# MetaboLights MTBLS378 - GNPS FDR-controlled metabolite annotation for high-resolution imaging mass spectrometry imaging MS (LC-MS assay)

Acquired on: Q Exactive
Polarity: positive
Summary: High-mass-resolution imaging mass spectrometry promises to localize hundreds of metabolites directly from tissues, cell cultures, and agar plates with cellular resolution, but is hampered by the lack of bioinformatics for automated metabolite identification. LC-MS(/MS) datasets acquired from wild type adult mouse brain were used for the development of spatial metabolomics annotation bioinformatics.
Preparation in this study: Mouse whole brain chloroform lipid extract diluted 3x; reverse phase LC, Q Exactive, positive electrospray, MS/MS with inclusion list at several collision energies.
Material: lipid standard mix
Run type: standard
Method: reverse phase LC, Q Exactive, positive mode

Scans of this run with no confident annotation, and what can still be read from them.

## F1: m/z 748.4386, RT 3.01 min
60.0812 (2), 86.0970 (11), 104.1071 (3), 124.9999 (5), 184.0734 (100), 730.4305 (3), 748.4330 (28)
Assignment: Fragments with one fitting formula: 86.0970 C5H12N+. Ranked ion formulas (unconfirmed): C37H67NO12P+ (score 0.68, explains 100%); C42H63NNaO9+ (score 0.23, explains 100%). If right, neutral C37H66NO12P, [M+H]+. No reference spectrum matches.

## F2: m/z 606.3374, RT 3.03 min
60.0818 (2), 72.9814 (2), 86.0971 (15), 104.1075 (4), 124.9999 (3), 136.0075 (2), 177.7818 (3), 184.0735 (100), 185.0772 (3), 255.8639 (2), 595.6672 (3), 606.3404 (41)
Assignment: Ion formula probably C29H53NO10P+.
Peak formulas, by exact mass: m/z 606.3404 C29H53NO10P+ (precursor); m/z 86.0971 C5H12N+

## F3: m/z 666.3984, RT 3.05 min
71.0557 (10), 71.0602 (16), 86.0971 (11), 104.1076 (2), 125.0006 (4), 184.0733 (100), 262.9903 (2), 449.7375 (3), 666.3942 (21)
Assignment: Probably PC 24:2;O3, C32H60NO11P, as [M+H]+.
Peak formulas, by exact mass: m/z 666.3942 C32H61NO11P+ (precursor); m/z 86.0971 C5H12N+

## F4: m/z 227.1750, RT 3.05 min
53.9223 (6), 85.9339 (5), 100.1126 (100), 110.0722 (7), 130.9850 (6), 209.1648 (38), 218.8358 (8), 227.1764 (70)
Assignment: Ion C12H23N2O2+, likely [M+H]+ of C12H22N2O2; structure open.
Peak formulas, by exact mass: m/z 227.1764 C12H23N2O2+ (precursor); m/z 209.1648 C12H21N2O+; m/z 100.1126 C6H14N+

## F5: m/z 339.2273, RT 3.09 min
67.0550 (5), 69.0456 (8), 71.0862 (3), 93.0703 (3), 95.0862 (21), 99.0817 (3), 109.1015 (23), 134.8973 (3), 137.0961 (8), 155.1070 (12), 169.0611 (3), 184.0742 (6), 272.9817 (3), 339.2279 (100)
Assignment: Ion formula probably C18H31N2O4+.
Peak formulas, by exact mass: m/z 339.2279 C18H31N2O4+ (precursor); m/z 169.0611 C7H9N2O3+; m/z 155.1070 C9H15O2+; m/z 137.0961 C9H13O+; m/z 109.1015 C8H13+; m/z 99.0817 C6H11O+; m/z 95.0862 C7H11+; m/z 93.0703 C7H9+; m/z 71.0862 C5H11+; m/z 69.0456 C3H5N2+; m/z 67.0550 C5H7+

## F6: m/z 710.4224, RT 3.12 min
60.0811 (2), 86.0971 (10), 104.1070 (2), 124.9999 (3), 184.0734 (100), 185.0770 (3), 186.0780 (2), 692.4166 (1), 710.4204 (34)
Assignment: [M+H]+ of C34H64NO12P; a weak lead is CCCCCOC(=O)CCCCCCC(=O)OCC(COP(=O)([O-])OCC[N+](C)(C)C)OC(=O)CCCCCCC(=O)OCCCCC or something close to it.
Peak formulas, by exact mass: m/z 710.4204 C34H65NO12P+ (precursor); m/z 86.0971 C5H12N+
Ranked candidates for C34H64NO12P [M+H]+: CCCCCOC(=O)CCCCCCC(=O)OCC(COP(=O)([O-])OCC[N+](C)(C)C)OC(=O)CCCCCCC(=O)OCCCCC, p=14%; CCCCCCCCOC(=O)CCCCCCCC(=O)OCC(COP(=O)([O-])OCC[N+](C)(C)C)OC(=O)CCCCCCCC(=O)O (in silico), p=3%; something else, p=83%

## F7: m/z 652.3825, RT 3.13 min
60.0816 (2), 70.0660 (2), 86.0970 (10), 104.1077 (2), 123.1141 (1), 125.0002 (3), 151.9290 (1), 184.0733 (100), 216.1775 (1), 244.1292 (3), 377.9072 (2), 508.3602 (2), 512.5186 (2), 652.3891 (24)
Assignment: Ion formula probably C31H59NO11P+.
Peak formulas, by exact mass: m/z 652.3891 C31H59NO11P+ (precursor); m/z 86.0970 C5H12N+

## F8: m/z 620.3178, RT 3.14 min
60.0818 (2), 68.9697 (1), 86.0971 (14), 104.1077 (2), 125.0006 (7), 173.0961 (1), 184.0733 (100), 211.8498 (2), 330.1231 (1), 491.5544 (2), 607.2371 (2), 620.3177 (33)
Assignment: Fragments with one fitting formula: 86.0971 C5H12N+. Ranked ion formulas (unconfirmed): C29H51NO11P+ (score 0.23, explains 71%). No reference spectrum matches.

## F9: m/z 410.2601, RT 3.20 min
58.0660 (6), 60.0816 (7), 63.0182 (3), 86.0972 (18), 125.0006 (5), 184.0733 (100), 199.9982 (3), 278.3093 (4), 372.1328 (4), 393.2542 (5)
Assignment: Fragments with one fitting formula: 86.0972 C5H12N+, 60.0816 C3H10N+, 58.0660 C3H8N+. No formula scored well. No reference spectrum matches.

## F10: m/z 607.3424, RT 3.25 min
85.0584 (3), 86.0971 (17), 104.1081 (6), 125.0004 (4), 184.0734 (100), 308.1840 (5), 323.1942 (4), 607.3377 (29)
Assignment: Fragments with one fitting formula: 104.1081 C5H14NO+, 86.0971 C5H12N+. No formula scored well. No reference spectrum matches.

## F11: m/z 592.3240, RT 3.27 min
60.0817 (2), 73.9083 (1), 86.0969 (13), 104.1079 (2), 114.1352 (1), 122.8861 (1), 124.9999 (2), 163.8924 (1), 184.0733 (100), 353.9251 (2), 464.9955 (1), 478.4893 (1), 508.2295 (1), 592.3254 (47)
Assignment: Fragments with one fitting formula: 86.0969 C5H12N+. Ranked ion formulas (unconfirmed): C28H51NO10P+ (score 0.59, explains 59%); C33H47NNaO7+ (score 0.33, explains 59%). If right, neutral C28H50NO10P, [M+H]+. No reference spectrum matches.

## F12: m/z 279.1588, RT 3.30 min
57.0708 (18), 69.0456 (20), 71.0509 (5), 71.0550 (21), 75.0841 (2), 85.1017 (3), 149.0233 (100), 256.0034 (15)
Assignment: [M+H]+ of C16H22O4; a weak lead is Dibutyl phthalate, CCCCOC(=O)c1ccccc1C(=O)OCCCC or something close to it. Class: Benzene and substituted derivatives.
Peak formulas, by exact mass: m/z 149.0233 C8H5O3+; m/z 57.0708 C4H9+
Ranked candidates for C16H22O4 [M+H]+: Dibutyl phthalate, CCCCOC(=O)c1ccccc1C(=O)OCCCC, p=53%; Diisobutyl phthalate, CC(C)COC(=O)c1ccccc1C(=O)OCC(C)C, p=14%; 2-Methyl butyl propyl phthalate, CCCOC(=O)c1ccccc1C(=O)OCC(C)CC, p=5%; Octyl hydrogen phthalate, CCCCCCCCOC(=O)c1ccccc1C(=O)O, p=3%; something else, p=25%

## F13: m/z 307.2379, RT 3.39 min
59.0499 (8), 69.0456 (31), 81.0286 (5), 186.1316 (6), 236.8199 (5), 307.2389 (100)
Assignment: Ion C18H31N2O2+, likely [M+H]+ of C18H30N2O2; structure open.
Peak formulas, by exact mass: m/z 307.2389 C18H31N2O2+ (precursor); m/z 69.0456 C3H5N2+; m/z 59.0499 C3H7O+

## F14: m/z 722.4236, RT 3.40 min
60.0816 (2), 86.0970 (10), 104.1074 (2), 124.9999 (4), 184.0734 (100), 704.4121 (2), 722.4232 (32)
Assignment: Fragments with one fitting formula: 86.0970 C5H12N+. Ranked ion formulas (unconfirmed): C35H65NO12P+ (score 0.86, explains 93%). If right, neutral C35H64NO12P, [M+H]+. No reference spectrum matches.

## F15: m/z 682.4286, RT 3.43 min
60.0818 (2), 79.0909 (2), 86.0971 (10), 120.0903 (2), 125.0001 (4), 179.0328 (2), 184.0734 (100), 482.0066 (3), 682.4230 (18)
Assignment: Fragments with one fitting formula: 86.0971 C5H12N+. Ranked ion formulas (unconfirmed): C38H61NNaO8+ (score 0.31, explains 75%). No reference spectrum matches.

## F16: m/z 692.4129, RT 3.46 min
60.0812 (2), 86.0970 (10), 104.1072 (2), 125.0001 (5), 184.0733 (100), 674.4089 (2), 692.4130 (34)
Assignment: Ion C34H63NO11P+, likely [M+H]+ of C34H62NO11P; structure open. Class: Glycerophospholipids.
Peak formulas, by exact mass: m/z 692.4130 C34H63NO11P+ (precursor); m/z 86.0970 C5H12N+

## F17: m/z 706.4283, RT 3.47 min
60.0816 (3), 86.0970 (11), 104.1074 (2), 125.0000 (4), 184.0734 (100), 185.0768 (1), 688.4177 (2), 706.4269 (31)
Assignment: Ion formula probably C35H65NO11P+.
Peak formulas, by exact mass: m/z 706.4269 C35H65NO11P+ (precursor); m/z 86.0970 C5H12N+

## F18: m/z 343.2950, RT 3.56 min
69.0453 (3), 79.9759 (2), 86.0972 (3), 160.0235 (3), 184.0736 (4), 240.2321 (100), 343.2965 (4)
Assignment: Composition C19H39N2O3+; not identified further.

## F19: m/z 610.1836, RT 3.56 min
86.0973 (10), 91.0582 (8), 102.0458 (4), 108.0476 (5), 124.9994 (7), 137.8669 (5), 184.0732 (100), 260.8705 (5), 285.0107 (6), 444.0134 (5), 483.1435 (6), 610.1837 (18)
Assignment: Reads as siloxane background ion. This scan alone may not settle the call.

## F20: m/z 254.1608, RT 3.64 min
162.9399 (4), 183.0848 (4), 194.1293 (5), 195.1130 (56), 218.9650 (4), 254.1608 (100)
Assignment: Ion formula probably C11H20N5O2+.
Peak formulas, by exact mass: m/z 254.1608 C11H20N5O2+ (precursor); m/z 195.1130 C10H15N2O2+; m/z 194.1293 C10H16N3O+
Ranked candidates for C11H19N5O2 [M+H]+: Verpacamide A, NC(N)=NCCCC1NC(=O)C2CCCN2C1=O, p=43%; something else, p=57%

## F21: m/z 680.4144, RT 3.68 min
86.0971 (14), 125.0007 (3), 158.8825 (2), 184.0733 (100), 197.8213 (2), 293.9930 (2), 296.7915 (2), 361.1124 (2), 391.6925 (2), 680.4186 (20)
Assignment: Ion formula probably C33H63NO11P+.
Peak formulas, by exact mass: m/z 680.4186 C33H63NO11P+ (precursor); m/z 86.0971 C5H12N+

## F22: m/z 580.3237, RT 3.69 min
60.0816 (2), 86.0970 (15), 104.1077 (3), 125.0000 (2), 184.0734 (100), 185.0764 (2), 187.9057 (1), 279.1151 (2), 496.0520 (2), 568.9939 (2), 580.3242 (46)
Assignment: A weak lead: PE 22:2;O2, C27H50NO10P, [M+H]+.
Peak formulas, by exact mass: m/z 580.3242 C27H51NO10P+ (precursor); m/z 86.0970 C5H12N+

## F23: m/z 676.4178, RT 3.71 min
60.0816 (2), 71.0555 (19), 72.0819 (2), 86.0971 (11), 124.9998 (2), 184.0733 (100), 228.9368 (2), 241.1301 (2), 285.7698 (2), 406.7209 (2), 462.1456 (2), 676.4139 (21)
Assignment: Probably PC 26:3;O2, C34H62NO10P, as [M+H]+.
Peak formulas, by exact mass: m/z 676.4139 C34H63NO10P+ (precursor); m/z 86.0971 C5H12N+

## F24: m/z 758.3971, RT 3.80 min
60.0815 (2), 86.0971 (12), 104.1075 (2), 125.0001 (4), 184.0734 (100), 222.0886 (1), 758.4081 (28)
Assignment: Fragments with one fitting formula: 86.0971 C5H12N+. Ranked ion formulas (unconfirmed): C41H57N3NaO9+ (score 0.11, explains 100%). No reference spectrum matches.

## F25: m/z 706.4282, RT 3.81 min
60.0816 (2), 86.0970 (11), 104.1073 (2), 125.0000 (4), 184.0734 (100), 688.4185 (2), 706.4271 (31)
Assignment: Ion formula probably C35H65NO11P+.
Peak formulas, by exact mass: m/z 706.4271 C35H65NO11P+ (precursor); m/z 86.0970 C5H12N+

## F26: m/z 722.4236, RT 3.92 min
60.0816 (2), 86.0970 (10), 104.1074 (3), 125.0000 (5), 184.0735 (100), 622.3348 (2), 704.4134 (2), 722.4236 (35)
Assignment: Fragments with one fitting formula: 86.0970 C5H12N+. Ranked ion formulas (unconfirmed): C35H65NO12P+ (score 0.89, explains 94%). If right, neutral C35H64NO12P, [M+H]+. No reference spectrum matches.

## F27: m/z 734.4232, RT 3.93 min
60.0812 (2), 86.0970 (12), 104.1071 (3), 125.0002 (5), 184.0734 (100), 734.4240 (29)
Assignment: Fragments with one fitting formula: 86.0970 C5H12N+. Ranked ion formulas (unconfirmed): C36H65NO12P+ (score 0.65, explains 100%); C41H61NNaO9+ (score 0.32, explains 100%). If right, neutral C36H64NO12P, [M+H]+. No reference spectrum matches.

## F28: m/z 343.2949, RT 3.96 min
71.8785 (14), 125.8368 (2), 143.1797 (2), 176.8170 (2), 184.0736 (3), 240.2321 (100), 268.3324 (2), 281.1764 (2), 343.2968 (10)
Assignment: Composition C19H39N2O3+; not identified further.

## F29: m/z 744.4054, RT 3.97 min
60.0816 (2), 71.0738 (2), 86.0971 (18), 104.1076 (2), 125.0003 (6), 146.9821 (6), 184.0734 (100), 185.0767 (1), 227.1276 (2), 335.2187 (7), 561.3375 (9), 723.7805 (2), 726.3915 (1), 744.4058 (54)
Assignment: Ion formula probably C35H64NNaO12P+. This ion alone may not settle the call.
Peak formulas, by exact mass: m/z 744.4058 C35H64NNaO12P+ (precursor); m/z 561.3375 C32H50O6P+; m/z 146.9821 C2H5NaO4P+; m/z 86.0971 C5H12N+
